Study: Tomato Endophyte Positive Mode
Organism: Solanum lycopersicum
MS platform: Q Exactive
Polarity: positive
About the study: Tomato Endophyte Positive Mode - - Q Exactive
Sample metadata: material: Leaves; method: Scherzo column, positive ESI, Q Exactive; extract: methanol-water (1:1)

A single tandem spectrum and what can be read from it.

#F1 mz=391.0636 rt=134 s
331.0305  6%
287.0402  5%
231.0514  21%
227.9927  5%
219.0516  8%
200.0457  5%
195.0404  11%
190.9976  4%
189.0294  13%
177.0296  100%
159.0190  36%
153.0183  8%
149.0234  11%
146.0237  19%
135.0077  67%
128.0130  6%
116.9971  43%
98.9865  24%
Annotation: Candidate ion formulas, none certain: C12H16N4O9P+ (97% of fragment height).
